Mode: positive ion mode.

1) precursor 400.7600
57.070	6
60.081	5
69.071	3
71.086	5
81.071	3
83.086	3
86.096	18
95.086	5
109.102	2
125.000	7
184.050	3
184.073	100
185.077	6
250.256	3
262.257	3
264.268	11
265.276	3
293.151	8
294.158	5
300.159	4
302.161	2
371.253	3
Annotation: By mass alone: 86.096 C5H12N+, 71.086 C5H11+, 57.070 C4H9+. Retention 318 s.

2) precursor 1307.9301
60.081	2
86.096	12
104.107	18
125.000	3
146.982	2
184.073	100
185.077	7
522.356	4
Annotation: By mass alone: 104.107 C5H14NO+, 86.096 C5H12N+. Possible markers: 104.107 (choline). Retention 312 s.

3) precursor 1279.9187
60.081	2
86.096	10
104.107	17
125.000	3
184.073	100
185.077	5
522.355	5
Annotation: By mass alone: 104.107 C5H14NO+, 86.096 C5H12N+. Possible markers: 104.107 (choline). Retention 312 s.

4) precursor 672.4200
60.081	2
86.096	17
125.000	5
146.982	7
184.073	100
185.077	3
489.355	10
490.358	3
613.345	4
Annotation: Best ion formula, uncertain: C33H64NNaO9P+. Confidence 0.63. Retention 327 s.
Peak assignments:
  86.096 C5H12N+
  146.982 C2H5NaO4P+
  613.345 C30H55NaO9P+ (loss of C3H9N)

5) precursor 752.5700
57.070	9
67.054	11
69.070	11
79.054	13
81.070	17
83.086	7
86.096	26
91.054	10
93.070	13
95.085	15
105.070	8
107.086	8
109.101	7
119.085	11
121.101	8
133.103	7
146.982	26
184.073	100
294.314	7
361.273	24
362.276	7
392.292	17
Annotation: By mass alone: 121.101 C9H13+, 119.085 C9H11+, 109.101 C8H13+, 107.086 C8H11+, 105.070 C8H9+, 95.085 C7H11+, 93.070 C7H9+, 91.054 C7H7+, 86.096 C5H12N+, 83.086 C6H11+, 81.070 C6H9+, 79.054 C6H7+, 69.070 C5H9+, 67.054 C5H7+, 57.070 C4H9+. Retention 324 s.

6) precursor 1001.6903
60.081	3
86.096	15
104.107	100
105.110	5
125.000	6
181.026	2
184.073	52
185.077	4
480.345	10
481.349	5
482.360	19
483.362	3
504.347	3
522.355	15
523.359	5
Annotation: By mass alone: 104.107 C5H14NO+, 86.096 C5H12N+. Possible markers: 104.107 (choline). Retention 311 s.

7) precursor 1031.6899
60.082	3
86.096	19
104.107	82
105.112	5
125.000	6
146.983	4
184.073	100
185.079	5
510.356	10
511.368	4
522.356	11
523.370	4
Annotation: By mass alone: 104.107 C5H14NO+, 86.096 C5H12N+. Possible markers: 104.107 (choline). Retention 313 s.

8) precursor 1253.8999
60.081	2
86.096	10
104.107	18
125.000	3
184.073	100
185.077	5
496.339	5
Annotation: By mass alone: 104.107 C5H14NO+, 86.096 C5H12N+. Possible markers: 104.107 (choline). Retention 305 s.

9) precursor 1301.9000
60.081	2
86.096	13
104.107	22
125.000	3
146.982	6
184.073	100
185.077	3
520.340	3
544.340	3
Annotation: By mass alone: 104.107 C5H14NO+, 86.096 C5H12N+. Possible markers: 104.107 (choline). Retention 303 s.

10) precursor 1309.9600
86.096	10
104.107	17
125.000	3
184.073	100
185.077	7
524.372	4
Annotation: By mass alone: 104.107 C5H14NO+, 86.096 C5H12N+. Possible markers: 104.107 (choline). Retention 322 s.

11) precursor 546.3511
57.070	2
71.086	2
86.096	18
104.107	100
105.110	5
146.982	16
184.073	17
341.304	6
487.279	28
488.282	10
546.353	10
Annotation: Likely formula C26H54NO7P ([M+Na]+, ion C26H54NNaO7P+). Confidence 0.98. Retention 323 s.
Peak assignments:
  86.096 C5H12N+
  104.107 C5H14NO+
  146.982 C2H5NaO4P+
  341.304 C21H41O3+
  487.279 C23H45NaO7P+ (loss of C3H9N)
  546.353 C26H54NNaO7P+ (precursor)

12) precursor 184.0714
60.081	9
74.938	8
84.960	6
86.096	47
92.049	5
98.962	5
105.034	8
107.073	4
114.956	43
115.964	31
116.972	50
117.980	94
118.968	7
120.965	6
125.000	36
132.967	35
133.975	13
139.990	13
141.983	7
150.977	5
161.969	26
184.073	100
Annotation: Ion formula C5H15NO4P+; adduct and structure open. Some main peaks are unassigned, so the spectrum may be mixed. Retention 304 s.

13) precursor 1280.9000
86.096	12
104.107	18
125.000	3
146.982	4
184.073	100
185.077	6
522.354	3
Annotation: By mass alone: 104.107 C5H14NO+, 86.096 C5H12N+. Possible markers: 104.107 (choline). Retention 314 s.

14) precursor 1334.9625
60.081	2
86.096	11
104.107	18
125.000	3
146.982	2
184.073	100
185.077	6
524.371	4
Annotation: By mass alone: 104.107 C5H14NO+, 86.096 C5H12N+. Possible markers: 104.107 (choline). Retention 321 s.

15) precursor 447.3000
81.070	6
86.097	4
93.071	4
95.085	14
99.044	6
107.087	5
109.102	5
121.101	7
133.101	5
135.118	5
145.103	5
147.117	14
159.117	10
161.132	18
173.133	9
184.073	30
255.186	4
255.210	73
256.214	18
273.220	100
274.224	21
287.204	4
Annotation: By mass alone: 173.133 C13H17+, 161.132 C12H17+, 159.117 C12H15+, 147.117 C11H15+, 133.101 C10H13+, 121.101 C9H13+, 107.087 C8H11+, 95.085 C7H11+, 81.070 C6H9+. Retention 317 s.

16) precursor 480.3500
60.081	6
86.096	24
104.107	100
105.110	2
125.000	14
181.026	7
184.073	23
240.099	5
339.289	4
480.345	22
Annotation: By mass alone: 104.107 C5H14NO+, 86.096 C5H12N+, 60.081 C3H10N+. Possible markers: 104.107 (choline). Retention 313 s.

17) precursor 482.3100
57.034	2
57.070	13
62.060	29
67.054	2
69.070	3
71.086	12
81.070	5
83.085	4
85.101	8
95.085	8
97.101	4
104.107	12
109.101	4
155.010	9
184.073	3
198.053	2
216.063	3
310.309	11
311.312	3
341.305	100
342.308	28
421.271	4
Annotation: By mass alone: 104.107 C5H14NO+, 95.085 C7H11+, 85.101 C6H13+, 81.070 C6H9+, 71.086 C5H11+, 62.060 C2H8NO+, 57.070 C4H9+. Retention 318 s.

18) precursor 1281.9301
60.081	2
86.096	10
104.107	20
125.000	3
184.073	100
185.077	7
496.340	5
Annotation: By mass alone: 104.107 C5H14NO+, 86.096 C5H12N+. Possible markers: 104.107 (choline). Retention 306 s.

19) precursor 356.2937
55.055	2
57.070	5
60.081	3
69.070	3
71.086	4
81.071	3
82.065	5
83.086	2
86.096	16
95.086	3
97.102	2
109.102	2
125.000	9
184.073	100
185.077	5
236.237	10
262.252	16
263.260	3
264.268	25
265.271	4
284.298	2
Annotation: By mass alone: 86.096 C5H12N+, 82.065 C5H8N+, 57.070 C4H9+. Retention 320 s.

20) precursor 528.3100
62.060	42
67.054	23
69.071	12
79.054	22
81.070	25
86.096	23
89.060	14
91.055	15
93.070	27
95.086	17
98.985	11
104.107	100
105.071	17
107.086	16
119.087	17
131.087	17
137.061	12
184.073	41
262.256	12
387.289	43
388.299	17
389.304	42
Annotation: Best ion formula, uncertain: C27H47NO7P+. Confidence 0.65. Retention 308 s.
Peak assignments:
  62.060 C2H8NO+
  67.054 C5H7+
  69.071 C5H9+
  79.054 C6H7+
  81.070 C6H9+
  86.096 C5H12N+
  91.055 C7H7+
  93.070 C7H9+
  95.086 C7H11+
  98.985 H4O4P+
  104.107 C5H14NO+
  107.086 C8H11+
  184.073 C5H15NO4P+
  387.289 C25H39O3+
  388.299 C21H43NO3P+
  389.304 C25H41O3+

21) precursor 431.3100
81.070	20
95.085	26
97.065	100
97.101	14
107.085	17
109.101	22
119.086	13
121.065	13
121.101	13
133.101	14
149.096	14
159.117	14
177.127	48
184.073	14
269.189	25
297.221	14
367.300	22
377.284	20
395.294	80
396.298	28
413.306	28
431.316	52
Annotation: By mass alone: 159.117 C12H15+, 133.101 C10H13+, 121.101 C9H13+, 119.086 C9H11+, 109.101 C8H13+, 107.085 C8H11+, 97.101 C7H13+, 95.085 C7H11+, 81.070 C6H9+. Retention 307 s.

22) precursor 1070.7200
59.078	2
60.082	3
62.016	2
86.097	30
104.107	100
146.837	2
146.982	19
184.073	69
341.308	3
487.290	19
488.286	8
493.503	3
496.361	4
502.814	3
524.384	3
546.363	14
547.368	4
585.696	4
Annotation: Best ion formula, uncertain: C52H108N2NaO14P2+. What was isolated is the M+1 isotope of that ion. Confidence 0.88. Retention 322 s.

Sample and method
Organism or sample type: Homo sapiens
MS platform: Q Exactive
Preparation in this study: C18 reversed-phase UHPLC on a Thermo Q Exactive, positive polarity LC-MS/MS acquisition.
Material: blood plasma
Method: C18 RP-UHPLC, positive mode, Q Exactive
Study: ONR HumanStudy
Repository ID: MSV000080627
